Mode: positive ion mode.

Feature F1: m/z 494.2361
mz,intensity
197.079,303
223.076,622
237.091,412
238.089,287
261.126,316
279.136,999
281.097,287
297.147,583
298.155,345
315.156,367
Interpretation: Best ion formula, uncertain: C25H36NO9+. This scan alone may not settle the call. Confidence 0.79. RT = 2.9 min

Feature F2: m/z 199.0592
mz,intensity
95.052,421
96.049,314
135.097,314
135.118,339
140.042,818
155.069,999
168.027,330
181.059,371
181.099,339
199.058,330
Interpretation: Mass differences fit CO2 to 155.069. C9H11O5+; most likely C9H10O5 as [M+H]+. No structure assigned. Some main peaks are unassigned, so the spectrum may be mixed. RT = 3.0 min

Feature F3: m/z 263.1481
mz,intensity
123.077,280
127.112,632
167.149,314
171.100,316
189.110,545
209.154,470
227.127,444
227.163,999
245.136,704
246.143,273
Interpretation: Mass differences fit H2O to 245.136, 2 H2O to 227.127. Composition C12H23O6+; not identified further. This scan alone may not settle the call. Some main peaks are unassigned, so the spectrum may be mixed. RT = 3.0 min

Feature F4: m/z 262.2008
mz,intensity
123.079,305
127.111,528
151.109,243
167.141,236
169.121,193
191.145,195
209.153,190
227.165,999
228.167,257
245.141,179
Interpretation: Mass differences fit H2O + NH3 to 227.165. Best ion formula, uncertain: C13H28NO4+. Some main peaks are unassigned, so the spectrum may be mixed. RT = 3.0 min

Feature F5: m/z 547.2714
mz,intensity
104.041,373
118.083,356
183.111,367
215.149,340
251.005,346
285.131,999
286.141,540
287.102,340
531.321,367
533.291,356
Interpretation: Composition C24H44NaO12+; not identified further. This ion alone may not settle the call. RT = 3.1 min

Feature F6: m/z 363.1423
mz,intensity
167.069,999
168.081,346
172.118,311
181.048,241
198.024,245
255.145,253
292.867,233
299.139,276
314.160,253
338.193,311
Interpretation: Fragments with one fitting formula: 172.118 C6H14N5O+. RT = 2.9 min

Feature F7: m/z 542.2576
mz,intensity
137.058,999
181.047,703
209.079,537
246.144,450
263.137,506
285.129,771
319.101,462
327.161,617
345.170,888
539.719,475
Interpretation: Best ion formula, uncertain: C26H40NO11+. This scan alone may not settle the call. Some main peaks are unassigned, so the spectrum may be mixed. RT = 3.1 min

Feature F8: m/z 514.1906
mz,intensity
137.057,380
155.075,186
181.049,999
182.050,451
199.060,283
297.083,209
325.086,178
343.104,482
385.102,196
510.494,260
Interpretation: Best ion formula, uncertain: C23H32NO12+. Confidence 0.78. RT = 3.0 min

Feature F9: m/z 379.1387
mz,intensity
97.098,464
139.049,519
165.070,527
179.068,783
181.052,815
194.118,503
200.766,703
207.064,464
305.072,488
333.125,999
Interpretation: Best ion formula, uncertain: C19H23O8+. The call may need more than this one scan. Some main peaks are unassigned, so the spectrum may be mixed. RT = 3.0 min

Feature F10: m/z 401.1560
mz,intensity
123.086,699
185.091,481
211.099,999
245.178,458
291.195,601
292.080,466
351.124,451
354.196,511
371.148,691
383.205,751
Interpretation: Best ion formula, uncertain: C22H25O7+. This scan alone may not settle the call. Some main peaks are unassigned, so the spectrum may be mixed. RT = 3.2 min

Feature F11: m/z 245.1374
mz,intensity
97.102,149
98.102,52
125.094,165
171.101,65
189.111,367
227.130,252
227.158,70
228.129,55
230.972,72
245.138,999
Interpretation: Best ion formula, uncertain: C12H21O5+. RT = 3.1 min

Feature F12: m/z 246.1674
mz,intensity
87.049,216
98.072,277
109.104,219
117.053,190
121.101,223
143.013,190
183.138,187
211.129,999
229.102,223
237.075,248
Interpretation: Mass differences fit H2O + NH3 to 211.129. RT = 3.0 min

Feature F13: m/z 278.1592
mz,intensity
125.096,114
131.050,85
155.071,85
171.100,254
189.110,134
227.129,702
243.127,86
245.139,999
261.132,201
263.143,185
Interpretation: Mass differences fit NH3 to 261.132. Best ion formula, uncertain: C12H24NO6+. RT = 3.1 min

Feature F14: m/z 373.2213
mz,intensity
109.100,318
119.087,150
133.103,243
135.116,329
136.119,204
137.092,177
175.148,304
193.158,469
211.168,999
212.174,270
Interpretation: Mass differences fit C6H10O5 to 211.168, C6H12O6 to 193.158. C19H33O7+; most likely C19H32O7 as [M+H]+. No structure assigned. Class: Fatty Acyls. Confidence 0.89. RT = 3.2 min

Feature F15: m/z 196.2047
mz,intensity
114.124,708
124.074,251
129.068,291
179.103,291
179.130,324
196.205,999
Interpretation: Best ion formula, uncertain: C13H26N+. Some main peaks are unassigned, so the spectrum may be mixed. RT = 3.0 min

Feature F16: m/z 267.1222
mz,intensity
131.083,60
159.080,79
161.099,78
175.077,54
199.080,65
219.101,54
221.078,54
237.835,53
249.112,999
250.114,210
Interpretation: Mass differences fit H2O to 249.112. C14H19O5+; most likely C14H18O5 as [M+H]+. No structure assigned. Confidence 0.71. RT = 2.8 min

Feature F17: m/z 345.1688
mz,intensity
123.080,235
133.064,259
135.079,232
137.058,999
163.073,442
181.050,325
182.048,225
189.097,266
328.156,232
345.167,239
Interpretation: Composition C20H25O5+; not identified further. Some main peaks are unassigned, so the spectrum may be mixed. RT = 3.0 min

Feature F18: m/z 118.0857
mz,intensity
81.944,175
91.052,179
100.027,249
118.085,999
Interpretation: Best ion formula, uncertain: C5H12NO2+. This scan alone may not settle the call. RT = 3.0 min

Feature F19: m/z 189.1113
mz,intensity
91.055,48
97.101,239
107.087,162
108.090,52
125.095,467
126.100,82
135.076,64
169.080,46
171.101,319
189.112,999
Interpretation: Mass differences fit H2O to 171.101, CH2O2 + H2O to 125.095. C9H17O4+; most likely C9H16O4 as [M+H]+. No structure assigned. This scan alone may not settle the call. Confidence 0.91. RT = 3.2 min.
Chance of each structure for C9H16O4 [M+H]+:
  Azelaic acid, O=C(O)CCCCCCCC(=O)O 0.36
  not listed 0.64

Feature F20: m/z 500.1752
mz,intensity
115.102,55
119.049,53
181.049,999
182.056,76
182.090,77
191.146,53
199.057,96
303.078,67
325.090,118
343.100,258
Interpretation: C22H30NO12+; most likely C22H26O12 as [M+NH4]+. No structure assigned. Confidence 0.85. RT = 3.0 min.
Chance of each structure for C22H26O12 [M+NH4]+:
  4-Hydroxy-2-methoxyphenol 1-O-(6-O-syringoyl)glucoside, COc1cc(O)ccc1OC1OC(COC(=O)c2cc(OC)c(O)c(OC)c2)C(O)C(O)C1O 0.37
  COc1cc(OC2OC(COC(=O)c3cc(OC)c(O)c(OC)c3)C(O)C(O)C2O)ccc1O 0.15
  COc1ccc(OC2OC(COC(=O)c3cc(OC)c(O)c(OC)c3)C(O)C(O)C2O)c(O)c1 0.10
  not listed 0.38

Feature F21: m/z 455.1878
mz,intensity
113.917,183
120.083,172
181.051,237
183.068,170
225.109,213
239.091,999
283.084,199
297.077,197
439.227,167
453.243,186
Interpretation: Composition C20H32NaO10+; not identified further. This ion alone may not settle the call. RT = 2.9 min

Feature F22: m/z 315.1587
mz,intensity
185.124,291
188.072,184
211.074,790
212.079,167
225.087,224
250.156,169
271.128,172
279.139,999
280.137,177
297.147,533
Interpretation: Mass differences fit H2O to 297.147, 2 H2O to 279.139. Composition C19H23O4+; not identified further. Some main peaks are unassigned, so the spectrum may be mixed. RT = 2.8 min

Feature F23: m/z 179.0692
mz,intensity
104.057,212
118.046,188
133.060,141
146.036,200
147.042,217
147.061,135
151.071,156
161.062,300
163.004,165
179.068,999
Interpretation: Mass differences fit CH4O to 147.042. Composition C10H11O3+; not identified further. This scan alone may not settle the call. RT = 3.1 min

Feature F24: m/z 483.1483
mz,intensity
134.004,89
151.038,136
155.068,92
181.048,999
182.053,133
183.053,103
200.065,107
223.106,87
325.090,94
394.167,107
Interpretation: Best ion formula, uncertain: C22H27O12+. This ion alone may not settle the call. Confidence 0.80. RT = 2.9 min

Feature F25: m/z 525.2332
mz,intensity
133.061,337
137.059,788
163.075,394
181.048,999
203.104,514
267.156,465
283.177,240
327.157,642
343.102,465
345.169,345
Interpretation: Mass differences fit C6H12O6 to 345.169. Best ion formula, uncertain: C26H37O11+. Confidence 0.59. RT = 3.1 min.
Chance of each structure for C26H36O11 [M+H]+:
  Secoisolariciresinol monoglucoside, COc1cc(CC(CO)C(COC2OC(CO)C(O)C(O)C2O)Cc2ccc(O)c(OC)c2)ccc1O 0.20
  COc1cc(CC(CO)C(CO)Cc2ccc(OC3OC(CO)C(O)C(O)C3O)c(OC)c2)ccc1O 0.18
  COc1cc(C(CCO)C(CCOC2OC(CO)C(O)C(O)C2O)c2ccc(O)c(OC)c2)ccc1O 0.03
  not listed 0.59

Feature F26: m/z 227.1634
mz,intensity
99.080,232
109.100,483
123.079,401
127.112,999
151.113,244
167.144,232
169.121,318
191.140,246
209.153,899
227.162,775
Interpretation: Mass differences fit H2O to 209.153. Best ion formula, uncertain: C13H23O3+. Confidence 0.89. RT = 3.0 min

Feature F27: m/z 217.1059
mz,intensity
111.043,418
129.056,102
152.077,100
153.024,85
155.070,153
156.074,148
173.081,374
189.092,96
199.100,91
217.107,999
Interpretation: Composition C10H17O5+; not identified further. This scan alone may not settle the call. RT = 2.8 min

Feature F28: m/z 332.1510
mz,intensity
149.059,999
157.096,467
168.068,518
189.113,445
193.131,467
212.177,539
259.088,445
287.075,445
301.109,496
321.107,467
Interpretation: Mass differences fit CH5N to 301.109. Best ion formula, uncertain: C18H22NO5+. This scan alone may not settle the call. Some main peaks are unassigned, so the spectrum may be mixed. RT = 2.9 min

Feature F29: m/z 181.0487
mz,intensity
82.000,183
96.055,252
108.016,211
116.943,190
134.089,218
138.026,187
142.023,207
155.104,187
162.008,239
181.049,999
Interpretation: Best ion formula, uncertain: C9H9O4+. This scan alone may not settle the call. Some main peaks are unassigned, so the spectrum may be mixed. RT = 3.0 min

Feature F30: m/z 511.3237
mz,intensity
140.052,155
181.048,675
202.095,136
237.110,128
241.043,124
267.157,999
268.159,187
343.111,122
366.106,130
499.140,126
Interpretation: Composition C26H48NaO8+; not identified further. This scan alone may not settle the call. RT = 3.1 min

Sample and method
Organism or sample type: Homo sapiens
Acquired on: maXis
Study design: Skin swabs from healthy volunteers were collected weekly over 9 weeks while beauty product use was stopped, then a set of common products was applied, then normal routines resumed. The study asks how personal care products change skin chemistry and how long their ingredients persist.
Method: C18 positive ESI, maXis Q-TOF
Time: week 8
Treatment: personal products resumed
Clinical group: healthy
Material: skin swab, Foot
Dataset: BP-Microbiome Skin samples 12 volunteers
